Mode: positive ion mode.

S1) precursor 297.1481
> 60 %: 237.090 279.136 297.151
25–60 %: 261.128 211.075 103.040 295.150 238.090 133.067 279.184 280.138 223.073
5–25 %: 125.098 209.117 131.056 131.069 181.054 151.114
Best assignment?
Precursor loses H2O to 279.136, 2 H2O to 261.128. Ranked ion formulas (unconfirmed): C19H21O3+ 0.88. Under C19H21O3+: fragments: 279.136 C19H19O2+, 261.128 C19H17O+, 237.090 C16H13O2+, 211.075 C14H11O2+, 209.117 C12H17O3+, 131.069 C6H11O3+, 103.040 C4H7O3+. Elutes at 3.0 min.

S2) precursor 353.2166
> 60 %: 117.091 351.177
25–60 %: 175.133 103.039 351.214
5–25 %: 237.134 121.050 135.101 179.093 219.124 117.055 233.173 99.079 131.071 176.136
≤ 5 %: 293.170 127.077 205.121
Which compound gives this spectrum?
Fragments with one fitting formula: 135.101 C6H15O3+, 117.055 C5H9O3+, 103.039 C4H7O3+. Elutes at 3.3 min.

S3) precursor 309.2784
> 60 %: 263.237 [C18H31O+ (loss of C2H6O)] 245.227 [C18H29+ (loss of C2H8O2)]
25–60 %: 309.280 [C20H37O2+ precursor]
5–25 %: 95.086 [C7H11+] 163.150 97.103 121.102 133.102 157.126 83.086 [C6H11+] 109.101 [C8H13+] 93.070 [C7H9+] 161.132 [C12H17+] 119.087 151.110 291.213 123.117 [C9H15+] 179.178
Annotation?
C20H37O2+; most likely C20H36O2 as [M+H]+. No structure assigned. Class: Fatty Acyls. Elutes at 7.6 min.

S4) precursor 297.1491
> 60 %: 107.049 [C7H7O+]
25–60 %: 295.150
5–25 %: 133.064 [C9H9O+] 107.086 [C8H11+] 297.146 [C19H21O3+ precursor] 261.149 277.209 279.149 261.188 281.207
≤ 5 %: 108.054 175.112 [C12H15O+] 177.089 109.067 280.207 123.085 281.175 263.197
Best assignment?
C19H21O3+; most likely C19H20O3 as [M+H]+. No structure assigned. Elutes at 4.6 min.
Possible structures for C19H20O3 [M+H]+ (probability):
  Platyphyllenone, O=C(C=CCCc1ccc(O)cc1)CCc1ccc(O)cc1 (0.18)
  not listed (0.82)

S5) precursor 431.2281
> 60 %: 227.128 [C12H19O4+] 413.216 [C21H33O8+ (loss of H2O)]
5–25 %: 245.139 [C12H21O5+] 243.123 [C12H19O5+] 189.113 [C9H17O4+] 123.081 [C8H11O+] 429.283 125.096 [C8H13O+] 414.221 228.133 377.268 395.278 415.226 377.231 211.134 [C12H19O3+] 431.233 395.238 171.101 [C9H15O3+]
Identity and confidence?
C21H35O9+; most likely C21H34O9 as [M+H]+. No structure assigned. Elutes at 4.3 min.

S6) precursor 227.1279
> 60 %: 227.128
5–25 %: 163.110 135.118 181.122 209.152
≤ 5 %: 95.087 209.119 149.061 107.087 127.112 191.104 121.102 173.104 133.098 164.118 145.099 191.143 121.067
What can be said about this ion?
Composition C12H19O4+; not identified further. This scan alone may not settle the call. Elutes at 3.8 min.

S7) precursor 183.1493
> 60 %: 183.149 [C10H19N2O+ precursor] 156.138 [C9H18NO+ (loss of HCN)]
5–25 %: 100.077 157.141 165.091
≤ 5 %: 167.107 137.096 139.074 149.134 125.060 140.060 95.085 123.117 84.082 123.079 157.064 137.130 166.119
Annotation?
Composition C10H19N2O+; not identified further. This scan alone may not settle the call. Elutes at 3.3 min.

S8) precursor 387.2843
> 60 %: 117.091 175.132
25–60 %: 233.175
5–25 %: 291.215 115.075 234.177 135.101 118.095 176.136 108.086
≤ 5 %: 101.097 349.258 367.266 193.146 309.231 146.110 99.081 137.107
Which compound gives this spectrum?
Fragments with one fitting formula: 135.101 C6H15O3+. Ranked ion formulas (unconfirmed): C20H39N2O5+ 0.39. Elutes at 6.1 min.

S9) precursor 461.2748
> 60 %: 443.262 [C23H39O8+ (loss of H2O)] 227.127 [C12H19O4+]
25–60 %: 245.138 [C12H21O5+] 117.093 189.112 [C9H17O4+] 157.123 [C9H17O2+] 273.169 [C14H25O5+] 459.272
5–25 %: 444.272 [C23H40O8+•] 133.089 228.126 217.147 397.220 [C21H33O7+ (loss of C2H8O2)] 246.141 125.096 [C8H13O+] 97.102 [C7H13+] 233.172 99.082
Best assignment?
C23H41O9+; most likely C23H40O9 as [M+H]+. No structure assigned. This scan alone may not settle the call. Elutes at 5.5 min.

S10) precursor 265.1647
> 60 %: 131.071 [C6H11O3+]
25–60 %: 265.162 [C12H25O6+ precursor]
5–25 %: 249.112 103.076 [C5H11O2+] 117.090 [C6H13O2+] 189.112 [C9H17O4+ (loss of C3H8O2)] 219.160 [C11H23O4+ (loss of CH2O2)] 175.133 [C9H19O3+ (loss of C3H6O3)] 132.074 135.100
≤ 5 %: 231.138 149.083 247.148 99.082 167.106 104.078 221.116 127.076
Best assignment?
Tentative composition C12H25O6+. Elutes at 2.9 min.
Possible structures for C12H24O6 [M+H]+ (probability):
  CC(O)COC(C)COC(C)COC(C)C(=O)O (in silico) (0.09)
  2-[2-(2-hydroxypropoxy)propoxy]propyl 2-hydroxypropanoate, CC(O)COC(C)COC(C)COC(=O)C(C)O (0.07)
  18-Crown-6, C1COCCOCCOCCOCCOCCO1 (0.03)
  not listed (0.81)

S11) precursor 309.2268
> 60 %: 117.091 [C6H13O2+] 309.227 [C15H33O6+ precursor]
25–60 %: 175.133 [C9H19O3+]
5–25 %: 193.143 [C9H21O4+]
≤ 5 %: 251.188 99.080 [C6H11O+] 233.176 [C12H25O4+ (loss of C3H8O2)] 135.102 176.137 118.096 291.218 115.076 117.124 157.120 101.098 175.186 123.080
What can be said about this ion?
[M+H]+ of C15H32O6; a weak lead is PPG (5), CC(O)COC(C)COC(C)COC(C)COC(C)CO or something close to it. Class: Organooxygen compounds. Elutes at 3.4 min.
Possible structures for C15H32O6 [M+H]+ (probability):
  PPG (5), CC(O)COC(C)COC(C)COC(C)COC(C)CO (0.20)
  OCCCOCCCOCCCOCCCOCCCO (0.10)
  CC(O)COCC(C)OC(C)COCC(C)OC(C)CO (0.08)
  CC(O)COC(C)COCC(C)OCC(C)OCC(C)O (0.05)
  CC(O)COCC(C)OCC(C)OCC(C)OCC(C)O (in silico) (0.03)
  not listed (0.54)

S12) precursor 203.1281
> 60 %: 203.128 [C10H19O4+ precursor]
5–25 %: 157.085 [C8H13O3+ (loss of C2H6O)] 139.074 [C8H11O2+ (loss of C2H8O2)] 111.081 [C7H11O+ (loss of C3H8O3)] 157.125 175.100
≤ 5 %: 185.122 129.092 [C7H13O2+ (loss of C3H6O2)] 83.086 [C6H11+] 140.082 95.105 158.088 112.112 184.092 123.118 [C9H15+ (loss of CH4O4)] 166.093 167.112 130.095
Annotation?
Composition C10H19O4+; not identified further. This scan alone may not settle the call. Elutes at 4.0 min.
Possible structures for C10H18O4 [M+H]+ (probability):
  8-ethoxy-8-oxooctanoic acid, CCOC(=O)CCCCCCC(=O)O (0.15)
  not listed (0.85)

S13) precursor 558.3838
> 60 %: 558.386 [C26H56NO11+ precursor] 117.054 [C5H9O3+]
25–60 %: 541.355 [C26H53O11+ (loss of NH3)] 131.072 117.092 [C6H13O2+]
5–25 %: 175.133 [C9H19O3+] 556.367 542.363 233.140 [C11H21O5+] 503.320 233.173 189.111 [C9H17O4+] 175.095 [C8H15O4+] 291.182 [C17H25NO3+•] 227.161 291.213 247.157 [C15H21NO2+•] 227.125
What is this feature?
Tentative composition C26H56NO11+. Another ion of the same compound would help confirm this. Elutes at 4.8 min.

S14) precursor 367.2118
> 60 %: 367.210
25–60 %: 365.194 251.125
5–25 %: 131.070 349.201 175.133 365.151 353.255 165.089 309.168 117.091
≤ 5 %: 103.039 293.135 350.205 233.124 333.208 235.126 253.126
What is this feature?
Tentative composition C20H31O6+. Elutes at 3.5 min.

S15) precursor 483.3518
> 60 %: 117.091 [C6H13O2+] 175.133 [C9H19O3+] 483.351 [C24H51O9+ precursor]
25–60 %: 233.175 [C12H25O4+]
5–25 %: 291.217 [C15H31O5+] 309.227 [C15H33O6+] 176.137 251.184 [C12H27O5+] 118.096 234.179
≤ 5 %: 135.102 [C6H15O3+] 367.271 [C18H39O7+] 115.076 [C6H11O2+] 425.313 99.082 310.231 292.221 349.258
Identity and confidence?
[M+H]+ of C24H50O9; best candidate, uncertain: PPG (8), CC(O)COC(C)COC(C)COC(C)COC(C)COC(C)COC(C)COC(C)CO. Class: Organooxygen compounds. Elutes at 4.5 min.
Possible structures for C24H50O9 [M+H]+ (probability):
  PPG (8), CC(O)COC(C)COC(C)COC(C)COC(C)COC(C)COC(C)COC(C)CO (0.60)
  CC(O)COC(C)COC(C)COC(C)COCC(C)OCC(C)OCC(C)OCC(C)O (0.06)
  OCCCOCCCOCCCOCCCOCCCOCCCOCCCOCCCO (0.06)
  not listed (0.28)

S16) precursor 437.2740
> 60 %: 157.122 [C9H17O2+]
5–25 %: 99.081 [C6H11O+] 435.268 215.165 [C12H23O3+] 115.075 [C6H11O2+] 103.039 [C4H7O3+] 401.251 [C21H37O7+ (loss of 2 H2O)] 435.235 263.147 [C12H23O6+] 281.157 [C12H25O7+] 205.107 [C9H17O5+] 101.095 [C6H13O+] 231.159 [C12H23O4+] 229.135
≤ 5 %: 223.120 147.066 [C6H11O4+] 417.246 419.238
Which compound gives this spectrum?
C21H41O9+; most likely C21H40O9 as [M+H]+. No structure assigned. Elutes at 4.6 min.
Possible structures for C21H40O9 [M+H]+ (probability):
  C=CCOCC(C)OCC(C)OCC(C)OCC(C)OCCOCCOCC(=O)O (in silico) (0.10)
  not listed (0.90)

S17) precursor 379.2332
> 60 %: 157.123 [C9H17O2+] 359.243
25–60 %: 99.080 [C6H11O+] 217.144 [C11H21O4+] 360.247
5–25 %: 205.108 [C9H17O5+] 125.098 115.075 [C6H11O2+] 103.040 [C4H7O3+] 158.125 147.065 [C6H11O4+] 223.117 [C9H19O6+] 101.095 [C6H13O+] 361.241 218.149 341.232 281.155 215.168
Which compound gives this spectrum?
C18H35O8+; most likely C18H34O8 as [M+H]+. No structure assigned. This scan alone may not settle the call. Elutes at 4.2 min.

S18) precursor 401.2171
> 60 %: 401.216 [C20H33O8+ precursor]
5–25 %: 227.129 [C12H19O4+] 213.111 [C11H17O4+] 383.205 [C20H31O7+ (loss of H2O)] 385.257 125.096 [C8H13O+] 365.230 175.095 [C8H15O4+] 189.113 385.227
≤ 5 %: 111.080 [C7H11O+] 367.245 229.142 [C12H21O4+] 285.166 151.112 [C10H15O+] 121.102 [C9H13+] 383.153 157.085 [C8H13O3+]
What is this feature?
Tentative composition C20H33O8+. Elutes at 4.3 min.

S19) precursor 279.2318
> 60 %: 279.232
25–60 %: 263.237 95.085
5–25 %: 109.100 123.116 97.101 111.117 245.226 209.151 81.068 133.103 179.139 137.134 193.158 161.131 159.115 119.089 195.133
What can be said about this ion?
Composition C18H31O2+; not identified further. Elutes at 6.3 min.

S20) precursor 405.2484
> 60 %: 387.238 [C20H35O7+ (loss of H2O)]
25–60 %: 245.139 [C12H21O5+] 217.144 [C11H21O4+] 189.112 [C9H17O4+] 369.226 [C20H33O6+ (loss of 2 H2O)]
5–25 %: 388.242 227.128 [C12H19O4+] 125.096 [C8H13O+] 171.102 [C9H15O3+] 246.141 97.101 [C7H13+] 370.227
≤ 5 %: 218.147 403.264 285.169 107.087 293.213 385.256
Annotation?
Tentative composition C20H37O8+. Elutes at 4.3 min.

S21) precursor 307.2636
> 60 %: 307.264 [C20H35O2+ precursor]
25–60 %: 123.117 [C9H15+] 261.219 [C18H29O+ (loss of C2H6O)] 109.101 [C8H13+] 95.085 [C7H11+]
5–25 %: 243.212 [C18H27+ (loss of C2H8O2)] 291.216 137.134 179.149 149.132 [C11H17+] 191.145 163.116 151.146 159.115 105.070 [C8H9+] 121.101 [C9H13+] 173.129 225.187
Which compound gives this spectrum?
Tentatively the lipid FA 18:3 ethyl ester (C20H34O2, [M+H]+). Elutes at 7.3 min.

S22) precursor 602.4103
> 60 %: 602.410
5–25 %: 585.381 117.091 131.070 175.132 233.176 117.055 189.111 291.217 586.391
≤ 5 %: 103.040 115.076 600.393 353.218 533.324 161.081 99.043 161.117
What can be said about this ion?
Precursor loses NH3 to 585.381. Ranked ion formulas (unconfirmed): C28H60NO12+ 0.66. The first would be C28H56O12 as [M+NH4]+. Under C28H60NO12+: assigned ions: 585.381 C28H57O12+, 353.218 C16H33O8+, 291.217 C15H31O5+, 233.176 C12H25O4+, 189.111 C9H17O4+, 175.132 C9H19O3+, 161.117 C8H17O3+, 161.081 C7H13O4+, 131.070 C6H11O3+, 117.091 C6H13O2+, 117.055 C5H9O3+, 115.076 C6H11O2+, 103.040 C4H7O3+, 99.043 C5H7O2+. Elutes at 4.7 min.

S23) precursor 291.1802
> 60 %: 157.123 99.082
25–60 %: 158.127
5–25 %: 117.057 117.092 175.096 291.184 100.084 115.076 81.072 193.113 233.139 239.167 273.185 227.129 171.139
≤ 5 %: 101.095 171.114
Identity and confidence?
Composition C14H27O6+; not identified further. Another ion of the same compound would help confirm this. Elutes at 4.0 min.

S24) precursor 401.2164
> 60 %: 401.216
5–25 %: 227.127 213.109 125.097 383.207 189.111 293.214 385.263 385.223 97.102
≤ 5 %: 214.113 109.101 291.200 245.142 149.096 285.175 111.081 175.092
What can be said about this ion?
Tentative composition C20H33O8+. Elutes at 4.3 min.

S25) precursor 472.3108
> 60 %: 227.128 [C12H19O4+] 472.310 [C21H46NO10+ precursor] 455.285 [C21H43O10+ (loss of NH3)]
25–60 %: 117.092 [C6H13O2+] 249.110 [C14H17O4+] 175.134 [C9H19O3+] 456.284 233.174 [C12H25O4+]
5–25 %: 281.162 131.070 [C6H11O3+] 457.289 103.041 223.115 181.124 291.222 205.106 [C9H17O5+] 176.137 209.118 [C12H17O3+]
Identity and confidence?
C21H46NO10+; most likely C21H42O10 as [M+NH4]+. No structure assigned. This scan alone may not settle the call. Elutes at 3.8 min.

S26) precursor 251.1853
> 60 %: 117.090 [C6H13O2+] 251.185 [C12H27O5+ precursor]
5–25 %: 175.132 [C9H19O3+ (loss of C3H8O2)] 118.094 135.102 [C6H15O3+] 193.141
≤ 5 %: 136.106 99.083 176.139 229.092 235.133 171.106 99.044 111.069 166.055 215.099 217.150 181.078
What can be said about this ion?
C12H27O5+; most likely C12H26O5 as [M+H]+. No structure assigned. This scan alone may not settle the call. Elutes at 2.9 min.

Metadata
Acquired on: maXis
Run type: blank
Dataset: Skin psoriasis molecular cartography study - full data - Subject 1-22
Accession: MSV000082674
